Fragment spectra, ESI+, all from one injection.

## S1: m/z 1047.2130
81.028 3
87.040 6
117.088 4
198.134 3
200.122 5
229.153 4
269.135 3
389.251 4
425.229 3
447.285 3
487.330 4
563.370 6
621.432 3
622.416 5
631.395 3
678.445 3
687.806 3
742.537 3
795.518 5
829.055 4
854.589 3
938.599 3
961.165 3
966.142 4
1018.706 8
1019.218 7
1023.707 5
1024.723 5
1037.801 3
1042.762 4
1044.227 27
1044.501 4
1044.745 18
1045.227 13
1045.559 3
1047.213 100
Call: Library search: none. No formula scored well. Losses from the precursor: CO to 1019.218. Observed at 627 s.

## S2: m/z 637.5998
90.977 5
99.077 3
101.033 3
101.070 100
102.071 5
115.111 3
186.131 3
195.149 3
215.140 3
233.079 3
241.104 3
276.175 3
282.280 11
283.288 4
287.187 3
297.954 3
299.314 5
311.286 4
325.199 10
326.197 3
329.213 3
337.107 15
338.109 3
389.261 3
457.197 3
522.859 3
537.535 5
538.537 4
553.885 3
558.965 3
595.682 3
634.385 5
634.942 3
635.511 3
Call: Likely inorganic or metal-containing ion. A better scan would help confirm this. Observed at 628 s.

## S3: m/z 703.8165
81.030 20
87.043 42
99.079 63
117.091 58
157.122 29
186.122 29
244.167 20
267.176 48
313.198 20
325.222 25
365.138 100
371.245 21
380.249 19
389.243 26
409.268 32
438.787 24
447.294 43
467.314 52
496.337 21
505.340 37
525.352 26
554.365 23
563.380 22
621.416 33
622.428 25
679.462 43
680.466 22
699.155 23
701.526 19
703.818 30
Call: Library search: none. No formula scored well. Low-mass fragments fit 117.091 C6H13O2+, 87.043 C4H7O2+. Observed at 631 s.

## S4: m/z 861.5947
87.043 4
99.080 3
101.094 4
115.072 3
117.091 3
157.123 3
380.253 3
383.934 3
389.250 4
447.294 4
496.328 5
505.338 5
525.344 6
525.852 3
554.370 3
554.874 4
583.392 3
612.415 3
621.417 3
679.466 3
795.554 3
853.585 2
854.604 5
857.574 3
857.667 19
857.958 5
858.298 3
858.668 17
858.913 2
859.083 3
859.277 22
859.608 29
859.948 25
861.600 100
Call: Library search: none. No formula scored well. Low-mass fragments fit 117.091 C6H13O2+, 99.080 C6H11O+. Observed at 637 s.

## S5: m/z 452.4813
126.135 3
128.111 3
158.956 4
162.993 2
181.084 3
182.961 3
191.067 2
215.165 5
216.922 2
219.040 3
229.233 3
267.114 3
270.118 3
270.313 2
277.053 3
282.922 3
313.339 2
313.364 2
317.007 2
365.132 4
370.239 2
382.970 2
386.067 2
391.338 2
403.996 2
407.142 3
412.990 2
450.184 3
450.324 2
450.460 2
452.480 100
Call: Best ion formula, uncertain: C30H62NO+. A better scan would help confirm this. Observed at 639 s.

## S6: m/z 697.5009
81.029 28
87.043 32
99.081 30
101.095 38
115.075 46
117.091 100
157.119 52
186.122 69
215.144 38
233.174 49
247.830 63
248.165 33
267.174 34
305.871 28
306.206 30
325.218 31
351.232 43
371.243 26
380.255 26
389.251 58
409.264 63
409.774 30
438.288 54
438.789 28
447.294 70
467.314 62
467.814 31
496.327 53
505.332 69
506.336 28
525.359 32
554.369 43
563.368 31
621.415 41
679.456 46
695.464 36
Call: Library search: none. No formula scored well. Low-mass fragments fit 99.081 C6H11O+, 87.043 C4H7O2+. Observed at 639 s.

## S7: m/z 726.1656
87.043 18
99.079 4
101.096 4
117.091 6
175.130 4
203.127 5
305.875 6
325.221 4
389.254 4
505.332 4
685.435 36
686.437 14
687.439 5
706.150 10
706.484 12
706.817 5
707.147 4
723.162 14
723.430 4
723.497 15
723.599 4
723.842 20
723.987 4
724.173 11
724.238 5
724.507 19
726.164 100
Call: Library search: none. No formula scored well. Low-mass fragments fit 117.091 C6H13O2+, 87.043 C4H7O2+. Observed at 646 s.

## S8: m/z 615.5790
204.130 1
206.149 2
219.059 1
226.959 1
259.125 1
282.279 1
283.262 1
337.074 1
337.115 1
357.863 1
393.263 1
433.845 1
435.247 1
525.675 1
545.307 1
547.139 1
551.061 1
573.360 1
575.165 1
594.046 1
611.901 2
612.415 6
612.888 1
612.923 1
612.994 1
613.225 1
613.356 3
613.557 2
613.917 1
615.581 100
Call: Best ion formula, uncertain: C38H76N2NaO2+. This ion alone may not settle the call. Observed at 651 s.

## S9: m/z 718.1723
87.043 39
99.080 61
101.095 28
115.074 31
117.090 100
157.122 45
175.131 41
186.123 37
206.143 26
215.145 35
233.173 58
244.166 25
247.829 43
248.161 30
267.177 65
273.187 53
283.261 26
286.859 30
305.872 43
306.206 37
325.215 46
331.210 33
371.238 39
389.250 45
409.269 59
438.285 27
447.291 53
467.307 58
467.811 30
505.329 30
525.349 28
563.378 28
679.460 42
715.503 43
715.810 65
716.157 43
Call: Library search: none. No formula scored well. Low-mass fragments fit 157.122 C9H17O2+, 87.043 C4H7O2+. Observed at 652 s.

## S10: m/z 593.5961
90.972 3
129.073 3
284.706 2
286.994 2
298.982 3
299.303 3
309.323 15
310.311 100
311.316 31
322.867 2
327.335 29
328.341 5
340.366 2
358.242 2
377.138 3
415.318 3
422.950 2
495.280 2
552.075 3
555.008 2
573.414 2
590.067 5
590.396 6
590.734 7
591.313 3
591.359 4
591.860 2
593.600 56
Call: [M+H]+ of C38H76N2O2; a weak lead is CCCCCCCCCCCCCCCCCC(=O)NCCNC(=O)CCCCCCCCCCCCCCCCC or something close to it. A better scan would help confirm this. Observed at 654 s.
Peak assignments: 310.311 C20H40NO+; 327.335 C20H43N2O+; 593.600 C38H77N2O2+ precursor
Candidates for C38H76N2O2 [M+H]+, with the chance of each: CCCCCCCCCCCCCCCCCC(=O)NCCNC(=O)CCCCCCCCCCCCCCCCC (66%); CC(C)CCCCCCCCCCCCCCC(=O)NCCNC(=O)CCCCCCCCCCCCCCC(C)C (6%); not listed (28%)

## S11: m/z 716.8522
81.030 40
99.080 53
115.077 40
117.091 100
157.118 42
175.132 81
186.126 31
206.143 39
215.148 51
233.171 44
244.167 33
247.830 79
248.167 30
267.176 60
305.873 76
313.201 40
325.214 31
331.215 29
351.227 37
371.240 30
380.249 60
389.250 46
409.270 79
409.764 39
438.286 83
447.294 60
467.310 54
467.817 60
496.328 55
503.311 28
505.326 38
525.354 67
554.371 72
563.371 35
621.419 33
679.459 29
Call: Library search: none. No formula scored well. Low-mass fragments fit 117.091 C6H13O2+. Observed at 656 s.

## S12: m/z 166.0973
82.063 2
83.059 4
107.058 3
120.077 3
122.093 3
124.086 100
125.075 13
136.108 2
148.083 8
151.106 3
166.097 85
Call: C8H12N3O+; most likely C8H11N3O as [M+H]+. No structure assigned. A better scan would help confirm this. Observed at 662 s.
Peak assignments: 124.086 C6H10N3+; 166.097 C8H12N3O+ precursor
Candidates for C8H11N3O [M+H]+, with the chance of each: N-(2,5-dimethylpyrimidin-4-yl)acetamide, CC(=O)Nc1nc(C)ncc1C (in silico) (8%); CC(=O)Nc1cnc(C)nc1C (in silico) (4%); CC(=O)Nc1nc(C)cnc1C (in silico) (3%); not listed (85%)

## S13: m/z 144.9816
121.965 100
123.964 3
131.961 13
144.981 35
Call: Likely inorganic or metal-containing ion. Observed at 662 s.

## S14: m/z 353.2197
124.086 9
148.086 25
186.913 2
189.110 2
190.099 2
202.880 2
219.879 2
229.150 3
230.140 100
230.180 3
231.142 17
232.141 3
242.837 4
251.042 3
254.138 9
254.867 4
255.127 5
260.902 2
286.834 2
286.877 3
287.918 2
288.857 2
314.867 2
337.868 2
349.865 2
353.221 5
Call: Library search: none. Candidate ion formulas, none certain: C17H29N4O4+ (score 0.11, explains 38%). Low-mass fragments fit 124.086 C6H10N3+. Observed at 664 s.

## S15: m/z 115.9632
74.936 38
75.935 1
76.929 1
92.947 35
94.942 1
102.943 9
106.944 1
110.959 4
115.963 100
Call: Likely inorganic or metal-containing ion. A better scan would help confirm this. Observed at 664 s.

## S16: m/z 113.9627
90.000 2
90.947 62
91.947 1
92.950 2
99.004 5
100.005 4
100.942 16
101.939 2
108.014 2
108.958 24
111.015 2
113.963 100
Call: Likely inorganic or metal-containing ion. Observed at 666 s.

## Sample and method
Source: Homo sapiens
Acquired on: maXis
Preparation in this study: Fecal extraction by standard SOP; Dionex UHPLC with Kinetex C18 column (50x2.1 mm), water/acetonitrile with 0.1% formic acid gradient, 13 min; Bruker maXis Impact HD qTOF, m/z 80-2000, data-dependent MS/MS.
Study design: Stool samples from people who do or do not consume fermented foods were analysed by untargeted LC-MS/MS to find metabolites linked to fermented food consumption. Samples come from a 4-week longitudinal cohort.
Material: feces
Title: Danone fermentation study
